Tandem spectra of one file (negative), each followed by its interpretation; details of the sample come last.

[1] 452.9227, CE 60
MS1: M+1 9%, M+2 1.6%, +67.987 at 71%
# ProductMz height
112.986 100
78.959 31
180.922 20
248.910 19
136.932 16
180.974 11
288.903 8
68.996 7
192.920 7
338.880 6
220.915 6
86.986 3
Likely inorganic or metal-containing ion. RT = 768 s

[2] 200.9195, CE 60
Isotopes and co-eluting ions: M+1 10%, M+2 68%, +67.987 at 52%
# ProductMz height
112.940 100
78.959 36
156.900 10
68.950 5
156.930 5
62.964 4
Likely inorganic or metal-containing ion. RT = 790 s

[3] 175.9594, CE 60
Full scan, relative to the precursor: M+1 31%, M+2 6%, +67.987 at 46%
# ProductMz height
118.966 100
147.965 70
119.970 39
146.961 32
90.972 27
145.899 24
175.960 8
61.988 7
Likely inorganic or metal-containing ion. RT = 784 s

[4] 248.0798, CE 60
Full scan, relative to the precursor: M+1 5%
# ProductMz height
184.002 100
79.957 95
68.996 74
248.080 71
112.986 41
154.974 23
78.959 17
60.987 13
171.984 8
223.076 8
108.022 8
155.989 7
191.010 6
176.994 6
Likely multiply charged ion. Another ion of the same compound would help confirm this. RT = 793 s

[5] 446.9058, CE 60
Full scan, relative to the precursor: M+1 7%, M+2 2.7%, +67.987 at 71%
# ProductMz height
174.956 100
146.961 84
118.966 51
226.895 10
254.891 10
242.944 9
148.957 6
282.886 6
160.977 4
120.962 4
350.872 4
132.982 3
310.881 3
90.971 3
Likely inorganic or metal-containing ion. RT = 779 s

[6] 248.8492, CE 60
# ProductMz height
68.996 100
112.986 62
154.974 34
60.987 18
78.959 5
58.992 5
Likely inorganic or metal-containing ion. The spectrum may be mixed. RT = 795 s

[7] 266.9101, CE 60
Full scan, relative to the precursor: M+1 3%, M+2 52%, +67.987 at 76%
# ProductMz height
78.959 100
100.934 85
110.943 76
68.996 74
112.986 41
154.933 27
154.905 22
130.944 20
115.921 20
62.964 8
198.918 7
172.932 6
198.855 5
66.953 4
Likely inorganic or metal-containing ion. RT = 790 s

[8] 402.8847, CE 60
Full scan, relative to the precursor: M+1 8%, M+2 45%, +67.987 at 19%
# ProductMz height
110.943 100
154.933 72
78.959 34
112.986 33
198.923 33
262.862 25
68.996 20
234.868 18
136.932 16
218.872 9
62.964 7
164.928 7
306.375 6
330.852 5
Likely inorganic or metal-containing ion. RT = 786 s

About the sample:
Mass spectrometer: Thermo Q Exactive Orbitrap
Study design: Holm oak seedlings from two populations were either kept well watered and uninoculated or exposed to combined stress (Phytophthora cinnamomi inoculation plus withheld water). Leaf metabolomes were compared on day 12 to find pathways tied to pathogen and drought response.
Run details: method: negative mode; run type: standard; material: salicylic acid, abscisic acid, jasmonic acid, hydroxytyrosol mix; chromatography: Reversed phase; ACQUITY UPLC BEH C18 (100 x 2.1mm,1.7um)
Project: Untargeted metabolomics of Quercus ilex seedlings under drought and Phytophthora cinnamomi inoculation stresses
